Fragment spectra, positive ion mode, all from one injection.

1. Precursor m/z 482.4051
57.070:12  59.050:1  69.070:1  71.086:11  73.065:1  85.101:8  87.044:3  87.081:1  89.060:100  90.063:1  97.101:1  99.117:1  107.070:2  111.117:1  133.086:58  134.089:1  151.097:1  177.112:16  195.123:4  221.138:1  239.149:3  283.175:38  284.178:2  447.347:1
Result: Ion C25H56NO7+, likely [M+NH4]+ of C25H52O7; structure open. Likely class: Organooxygen compounds. Elutes at 5.5 min.
Possible structures for C25H52O7 [M+NH4]+ (probability): CCCCCCCCCCCCCOCCOCCOCCOCCOCCOCCO, p=0.27 | CCCCCCCCCCCC(C)OCCOCCOCCOCCOCCOCCO (in silico), p=0.08 | something else, p=0.65
Peaks: 57.070 C4H9+ | 71.086 C5H11+ | 85.101 C6H13+ | 283.175 C12H27O7+

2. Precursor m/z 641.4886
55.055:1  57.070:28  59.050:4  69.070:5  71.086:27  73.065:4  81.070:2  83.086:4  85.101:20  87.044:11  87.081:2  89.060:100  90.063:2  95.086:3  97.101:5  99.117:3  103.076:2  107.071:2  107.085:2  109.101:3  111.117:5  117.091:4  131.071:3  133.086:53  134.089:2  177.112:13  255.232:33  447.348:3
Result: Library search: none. No confident formula. By mass alone: 133.086 C6H13O3+, 97.101 C7H13+, 89.060 C4H9O2+, 87.044 C4H7O2+, 85.101 C6H13+, 71.086 C5H11+, 57.070 C4H9+. Often a marker: 133.086 (polyethylene glycol unit), 89.060 (polyethylene glycol unit); isomers are possible. Elutes at 5.6 min.

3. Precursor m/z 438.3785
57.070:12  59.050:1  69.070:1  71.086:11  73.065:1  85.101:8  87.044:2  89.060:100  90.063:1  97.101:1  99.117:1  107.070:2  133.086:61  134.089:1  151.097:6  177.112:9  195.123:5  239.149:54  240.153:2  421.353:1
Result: Ion C23H52NO6+, likely [M+NH4]+ of C23H48O6; structure open. Likely class: Organooxygen compounds. Elutes at 5.6 min.
Possible structures for C23H48O6 [M+NH4]+ (probability): 2-[2-[2-[2-(2-tridecoxyethoxy)ethoxy]ethoxy]ethoxy]ethanol, CCCCCCCCCCCCCOCCOCCOCCOCCOCCO, p=0.13 | CCCCCCCCCCCC(C)OCCOCCOCCOCCOCCO (in silico), p=0.08 | CCCCCCCC(CCCCC)OCCOCCOCCOCCOCCO, p=0.03 | something else, p=0.76
Peaks: 57.070 C4H9+ | 71.086 C5H11+ | 85.101 C6H13+ | 151.097 C6H15O4+ | 195.123 C8H19O5+ | 239.149 C10H23O6+

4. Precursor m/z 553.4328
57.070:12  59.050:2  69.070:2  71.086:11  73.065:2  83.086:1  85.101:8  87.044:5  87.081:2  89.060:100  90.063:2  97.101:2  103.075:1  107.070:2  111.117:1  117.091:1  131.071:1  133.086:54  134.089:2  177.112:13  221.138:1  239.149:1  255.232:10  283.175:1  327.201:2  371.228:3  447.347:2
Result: Ion C29H61O9+, likely [M+H]+ of C29H60O9; structure open. Elutes at 5.6 min.
Possible structures for C29H60O9 [M+H]+ (probability): CCCCCCCCCCCC(C)OCCOCCOCCOCCOCCOCCOCCOCCO, p=0.14 | CCCCCCCCCCCCCOCCOCCOCCOCCOCCOCCOCCOCCO, p=0.11 | something else, p=0.75
Peaks: 57.070 C4H9+ | 71.086 C5H11+ | 85.101 C6H13+ | 87.044 C4H7O2+ | 89.060 C4H9O2+ | 133.086 C6H13O3+ | 177.112 C8H17O4+ | 255.232 C16H31O2+

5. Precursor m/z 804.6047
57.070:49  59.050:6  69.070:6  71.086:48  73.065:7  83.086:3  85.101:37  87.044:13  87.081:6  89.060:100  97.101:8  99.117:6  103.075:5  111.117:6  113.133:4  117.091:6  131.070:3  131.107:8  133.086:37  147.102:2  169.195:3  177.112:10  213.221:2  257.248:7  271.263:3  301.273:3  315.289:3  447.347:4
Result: [M+NH4]+ of C40H82O14; a weak lead is CCCCCCCCCCCCCCOCCOCCOCCOCCOCCOCCOCCOCCOCCOCCOCCOCCOCCO or something close to it. Likely class: Organooxygen compounds. Elutes at 5.6 min.
Possible structures for C40H82O14 [M+NH4]+ (probability): CCCCCCCCCCCCCCOCCOCCOCCOCCOCCOCCOCCOCCOCCOCCOCCOCCOCCO, p=0.51 | something else, p=0.49
Peaks: 57.070 C4H9+ | 59.050 C3H7O+ | 69.070 C5H9+ | 71.086 C5H11+ | 73.065 C4H9O+ | 85.101 C6H13+ | 87.044 C4H7O2+ | 87.081 C5H11O+ | 89.060 C4H9O2+ | 97.101 C7H13+ | 99.117 C7H15+ | 103.075 C5H11O2+ | 111.117 C8H15+ | 117.091 C6H13O2+ | 131.107 C7H15O2+ | 133.086 C6H13O3+ | 177.112 C8H17O4+ | 257.248 C16H33O2+

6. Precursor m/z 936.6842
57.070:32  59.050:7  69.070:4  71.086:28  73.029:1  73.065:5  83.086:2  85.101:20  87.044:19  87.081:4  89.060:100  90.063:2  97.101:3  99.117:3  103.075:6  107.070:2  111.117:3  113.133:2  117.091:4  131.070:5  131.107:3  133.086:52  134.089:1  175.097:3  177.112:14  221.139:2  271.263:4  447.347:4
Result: [M+NH4]+ of C46H94O17; a weak lead is CCCCCCCCCCCCCCOCCOCCOCCOCCOCCOCCOCCOCCOCCOCCOCCOCCOCCOCCOCCOCCO or something close to it. Elutes at 5.6 min.
Possible structures for C46H94O17 [M+NH4]+ (probability): CCCCCCCCCCCCCCOCCOCCOCCOCCOCCOCCOCCOCCOCCOCCOCCOCCOCCOCCOCCOCCO, p=0.41 | something else, p=0.59
Peaks: 57.070 C4H9+ | 59.050 C3H7O+ | 71.086 C5H11+ | 73.065 C4H9O+ | 85.101 C6H13+ | 87.044 C4H7O2+ | 89.060 C4H9O2+ | 103.075 C5H11O2+ | 117.091 C6H13O2+ | 131.070 C6H11O3+ | 133.086 C6H13O3+ | 177.112 C8H17O4+

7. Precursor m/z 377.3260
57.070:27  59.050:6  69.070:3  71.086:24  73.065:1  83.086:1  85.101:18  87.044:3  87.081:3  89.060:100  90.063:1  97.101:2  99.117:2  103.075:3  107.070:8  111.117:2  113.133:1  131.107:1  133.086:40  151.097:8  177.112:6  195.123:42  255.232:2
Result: [M+H]+ of C21H44O5; a weak lead is 2-[2-[2-(2-tridecoxyethoxy)ethoxy]ethoxy]ethanol, CCCCCCCCCCCCCOCCOCCOCCOCCO or something close to it. Likely class: Organooxygen compounds. Elutes at 5.6 min.
Possible structures for C21H44O5 [M+H]+ (probability): 2-[2-[2-(2-tridecoxyethoxy)ethoxy]ethoxy]ethanol, CCCCCCCCCCCCCOCCOCCOCCOCCO, p=0.58 | something else, p=0.42
Peaks: 57.070 C4H9+ | 59.050 C3H7O+ | 71.086 C5H11+ | 85.101 C6H13+ | 107.070 C4H11O3+ | 151.097 C6H15O4+ | 195.123 C8H19O5+

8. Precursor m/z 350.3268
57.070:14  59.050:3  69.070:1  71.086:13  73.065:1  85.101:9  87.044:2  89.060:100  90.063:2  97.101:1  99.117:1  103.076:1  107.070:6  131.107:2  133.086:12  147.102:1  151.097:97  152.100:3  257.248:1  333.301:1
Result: [M+NH4]+ of C19H40O4; a weak lead is 2-[2-(2-tridecoxyethoxy)ethoxy]ethanol, CCCCCCCCCCCCCOCCOCCOCCO or something close to it. Likely class: Organooxygen compounds. Elutes at 5.6 min.
Possible structures for C19H40O4 [M+NH4]+ (probability): 2-[2-(2-tridecoxyethoxy)ethoxy]ethanol, CCCCCCCCCCCCCOCCOCCOCCO, p=0.58 | 2-[2-[2-(11-methyldodecoxy)ethoxy]ethoxy]ethanol, CC(C)CCCCCCCCCCOCCOCCOCCO, p=0.07 | something else, p=0.35
Peaks: 57.070 C4H9+ | 71.086 C5H11+ | 85.101 C6H13+ | 107.070 C4H11O3+ | 151.097 C6H15O4+

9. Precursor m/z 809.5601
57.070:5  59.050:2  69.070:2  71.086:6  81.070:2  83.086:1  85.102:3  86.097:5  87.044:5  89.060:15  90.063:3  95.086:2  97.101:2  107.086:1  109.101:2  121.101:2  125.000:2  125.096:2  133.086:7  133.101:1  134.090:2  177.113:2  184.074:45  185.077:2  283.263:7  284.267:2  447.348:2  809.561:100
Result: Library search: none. No confident formula. By mass alone: 133.086 C6H13O3+, 95.086 C7H11+, 89.060 C4H9O2+, 87.044 C4H7O2+, 86.097 C5H12N+, 85.102 C6H13+, 71.086 C5H11+, 57.070 C4H9+. Often a marker: 133.086 (polyethylene glycol unit), 89.060 (polyethylene glycol unit); isomers are possible. Elutes at 5.6 min.

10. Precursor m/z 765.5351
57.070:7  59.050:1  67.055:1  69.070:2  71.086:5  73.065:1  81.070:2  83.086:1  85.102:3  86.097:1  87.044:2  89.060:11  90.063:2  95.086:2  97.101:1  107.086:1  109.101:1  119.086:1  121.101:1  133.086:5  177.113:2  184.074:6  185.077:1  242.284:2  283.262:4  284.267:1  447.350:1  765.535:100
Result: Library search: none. No confident formula. By mass alone: 133.086 C6H13O3+, 119.086 C9H11+, 109.101 C8H13+, 107.086 C8H11+, 97.101 C7H13+, 95.086 C7H11+, 89.060 C4H9O2+, 87.044 C4H7O2+, 86.097 C5H12N+, 85.102 C6H13+, 83.086 C6H11+, 81.070 C6H9+, 73.065 C4H9O+, 71.086 C5H11+, 69.070 C5H9+, 67.055 C5H7+, 59.050 C3H7O+, 57.070 C4H9+. Often a marker: 133.086 (polyethylene glycol unit), 89.060 (polyethylene glycol unit); isomers are possible. Elutes at 5.6 min.

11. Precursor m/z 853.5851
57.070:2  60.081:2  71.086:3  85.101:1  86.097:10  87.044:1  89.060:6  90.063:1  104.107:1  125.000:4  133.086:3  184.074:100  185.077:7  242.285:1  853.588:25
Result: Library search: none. No confident formula. By mass alone: 89.060 C4H9O2+, 86.097 C5H12N+. Elutes at 5.6 min.

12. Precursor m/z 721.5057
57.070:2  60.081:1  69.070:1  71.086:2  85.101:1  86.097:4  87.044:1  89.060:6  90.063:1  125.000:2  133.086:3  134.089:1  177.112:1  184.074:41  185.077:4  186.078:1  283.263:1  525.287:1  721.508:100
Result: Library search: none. No confident formula. By mass alone: 133.086 C6H13O3+, 89.060 C4H9O2+, 86.097 C5H12N+, 71.086 C5H11+. Often a marker: 89.060 (polyethylene glycol unit); isomers are possible. Elutes at 5.6 min.

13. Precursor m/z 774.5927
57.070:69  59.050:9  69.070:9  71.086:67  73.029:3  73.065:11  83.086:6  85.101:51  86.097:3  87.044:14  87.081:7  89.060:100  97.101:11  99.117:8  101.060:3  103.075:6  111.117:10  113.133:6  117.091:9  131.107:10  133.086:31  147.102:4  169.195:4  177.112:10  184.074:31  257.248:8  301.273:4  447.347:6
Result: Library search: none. No confident formula. By mass alone: 133.086 C6H13O3+, 131.107 C7H15O2+, 117.091 C6H13O2+, 113.133 C8H17+, 111.117 C8H15+, 103.075 C5H11O2+, 99.117 C7H15+, 97.101 C7H13+, 89.060 C4H9O2+, 87.081 C5H11O+, 87.044 C4H7O2+, 85.101 C6H13+, 83.086 C6H11+, 73.065 C4H9O+, 71.086 C5H11+, 69.070 C5H9+, 59.050 C3H7O+, 57.070 C4H9+. Often a marker: 133.086 (polyethylene glycol unit), 89.060 (polyethylene glycol unit); isomers are possible. Elutes at 5.6 min.

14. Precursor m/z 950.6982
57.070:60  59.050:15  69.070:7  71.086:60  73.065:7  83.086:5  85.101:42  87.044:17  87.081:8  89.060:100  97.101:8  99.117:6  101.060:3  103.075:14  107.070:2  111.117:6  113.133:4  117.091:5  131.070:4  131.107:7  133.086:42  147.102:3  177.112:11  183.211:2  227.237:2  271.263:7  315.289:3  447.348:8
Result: Ion C47H100NO17+, likely [M+NH4]+ of C47H96O17; structure open. Elutes at 5.7 min.
Possible structures for C47H96O17 [M+NH4]+ (probability): CCCCCCCCCCCCCOCCOCCOCCOCCOCCOCCOCCOCCOCCCOCCCOCCOCCOCCOCCOCCOCCO, p=0.06 | CCCCCCCCCCCCOCC(C)OCC(C)OCC(C)OCCOCCOCCOCCOCCOCCOCCOCCOCCOCCOCCOCCOCCO (in silico), p=0.04 | something else, p=0.90
Peaks: 57.070 C4H9+ | 59.050 C3H7O+ | 69.070 C5H9+ | 71.086 C5H11+ | 73.065 C4H9O+ | 83.086 C6H11+ | 85.101 C6H13+ | 87.044 C4H7O2+ | 87.081 C5H11O+ | 89.060 C4H9O2+ | 97.101 C7H13+ | 99.117 C7H15+ | 103.075 C5H11O2+ | 111.117 C8H15+ | 113.133 C8H17+ | 117.091 C6H13O2+ | 131.070 C6H11O3+ | 131.107 C7H15O2+ | 133.086 C6H13O3+ | 177.112 C8H17O4+ | 271.263 C17H35O2+ | 447.348 C28H47O4+

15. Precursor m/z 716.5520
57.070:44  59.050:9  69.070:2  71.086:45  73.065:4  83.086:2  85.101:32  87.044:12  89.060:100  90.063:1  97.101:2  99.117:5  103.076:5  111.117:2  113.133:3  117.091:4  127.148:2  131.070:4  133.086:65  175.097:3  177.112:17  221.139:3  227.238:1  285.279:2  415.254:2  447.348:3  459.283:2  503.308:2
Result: [M+NH4]+ of C36H74O12; a weak lead is CCCCCCCCCCCCCCOCCOCCOCCOCCOCCOCCOCCOCCOCCOCCOCCO or something close to it. Likely class: Organooxygen compounds. Elutes at 5.7 min.
Possible structures for C36H74O12 [M+NH4]+ (probability): CCCCCCCCCCCCCCOCCOCCOCCOCCOCCOCCOCCOCCOCCOCCOCCO, p=0.56 | something else, p=0.44
Peaks: 57.070 C4H9+ | 59.050 C3H7O+ | 71.086 C5H11+ | 85.101 C6H13+ | 87.044 C4H7O2+ | 89.060 C4H9O2+ | 99.117 C7H15+ | 103.076 C5H11O2+ | 131.070 C6H11O3+ | 133.086 C6H13O3+ | 177.112 C8H17O4+

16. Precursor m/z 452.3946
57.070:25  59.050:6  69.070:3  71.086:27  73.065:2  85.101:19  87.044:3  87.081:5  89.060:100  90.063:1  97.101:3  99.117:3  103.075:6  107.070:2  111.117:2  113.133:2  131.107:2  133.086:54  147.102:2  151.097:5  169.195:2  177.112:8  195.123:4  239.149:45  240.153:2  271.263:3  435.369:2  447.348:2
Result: Likely CCCCCCCCCCCCCCOCCOCCOCCOCCOCCO or a close isomer (C24H50O6, [M+NH4]+). Likely class: Organooxygen compounds. Elutes at 5.7 min.
Possible structures for C24H50O6 [M+NH4]+ (probability): CCCCCCCCCCCCCCOCCOCCOCCOCCOCCO, p=0.73 | something else, p=0.27
Peaks: 57.070 C4H9+ | 59.050 C3H7O+ | 71.086 C5H11+ | 85.101 C6H13+ | 87.081 C5H11O+ | 103.075 C5H11O2+ | 151.097 C6H15O4+ | 239.149 C10H23O6+

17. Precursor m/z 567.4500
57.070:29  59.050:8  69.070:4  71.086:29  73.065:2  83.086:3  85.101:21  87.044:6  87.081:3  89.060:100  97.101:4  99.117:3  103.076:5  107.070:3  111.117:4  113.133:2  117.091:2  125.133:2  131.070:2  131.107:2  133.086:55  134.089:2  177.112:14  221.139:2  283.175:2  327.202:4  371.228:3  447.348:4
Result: [M+H]+ of C30H62O9; a weak lead is CCCCCCCCCCCCCCOCCOCCOCCOCCOCCOCCOCCOCCO or something close to it. Likely class: Organooxygen compounds. Elutes at 5.7 min.
Possible structures for C30H62O9 [M+H]+ (probability): CCCCCCCCCCCCCCOCCOCCOCCOCCOCCOCCOCCOCCO, p=0.51 | something else, p=0.49
Peaks: 57.070 C4H9+ | 59.050 C3H7O+ | 71.086 C5H11+ | 85.101 C6H13+ | 87.044 C4H7O2+ | 89.060 C4H9O2+ | 97.101 C7H13+ | 103.076 C5H11O2+ | 111.117 C8H15+ | 133.086 C6H13O3+ | 177.112 C8H17O4+ | 327.202 C14H31O8+

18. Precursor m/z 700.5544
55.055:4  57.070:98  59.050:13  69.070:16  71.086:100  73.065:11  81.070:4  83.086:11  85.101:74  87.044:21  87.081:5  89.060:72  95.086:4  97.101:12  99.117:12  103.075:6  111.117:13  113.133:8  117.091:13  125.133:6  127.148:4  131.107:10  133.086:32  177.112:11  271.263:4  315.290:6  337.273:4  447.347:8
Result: Ion C36H78NO11+, likely [M+NH4]+ of C36H74O11; structure open. Likely class: Organooxygen compounds. Elutes at 5.7 min.
Possible structures for C36H74O11 [M+NH4]+ (probability): CCCCCCCCCCCCOCC(C)OCC(C)OCC(C)OCC(C)OCCOCCOCCOCCOCCOCCO, p=0.30 | something else, p=0.70
Peaks: 57.070 C4H9+ | 59.050 C3H7O+ | 69.070 C5H9+ | 71.086 C5H11+ | 73.065 C4H9O+ | 83.086 C6H11+ | 85.101 C6H13+ | 87.044 C4H7O2+ | 87.081 C5H11O+ | 89.060 C4H9O2+ | 97.101 C7H13+ | 99.117 C7H15+ | 103.075 C5H11O2+ | 111.117 C8H15+ | 113.133 C8H17+ | 117.091 C6H13O2+ | 125.133 C9H17+ | 127.148 C9H19+ | 131.107 C7H15O2+ | 133.086 C6H13O3+ | 177.112 C8H17O4+ | 271.263 C17H35O2+ | 315.290 C19H39O3+ | 337.273 C21H37O3+

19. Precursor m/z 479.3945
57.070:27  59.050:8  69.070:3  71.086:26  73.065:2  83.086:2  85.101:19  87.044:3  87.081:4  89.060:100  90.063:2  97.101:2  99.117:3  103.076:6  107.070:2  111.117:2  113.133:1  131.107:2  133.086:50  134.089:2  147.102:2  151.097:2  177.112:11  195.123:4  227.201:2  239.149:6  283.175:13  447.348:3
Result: [M+H]+ of C26H54O7; a weak lead is 3,6,9,12,15,18-Hexaoxadotriacontan-1-ol, CCCCCCCCCCCCCCOCCOCCOCCOCCOCCOCCO or something close to it. Likely class: Organooxygen compounds. Elutes at 5.7 min.
Possible structures for C26H54O7 [M+H]+ (probability): 3,6,9,12,15,18-Hexaoxadotriacontan-1-ol, CCCCCCCCCCCCCCOCCOCCOCCOCCOCCOCCO, p=0.65 | something else, p=0.35
Peaks: 57.070 C4H9+ | 59.050 C3H7O+ | 71.086 C5H11+ | 85.101 C6H13+ | 103.076 C5H11O2+ | 239.149 C10H23O6+ | 283.175 C12H27O7+

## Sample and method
Sample origin: Homo sapiens
MS platform: Q Exactive
Preparation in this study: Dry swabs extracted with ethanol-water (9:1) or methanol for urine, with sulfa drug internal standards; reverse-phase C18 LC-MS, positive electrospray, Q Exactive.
Sample metadata: clinical group: healthy; method: C18 positive ESI, Q Exactive; material: vagina; extract: ethanol-water (9:1)
Data set: Amerindians UrbanizationGradient
Keywords: feces, urine, skin, urban
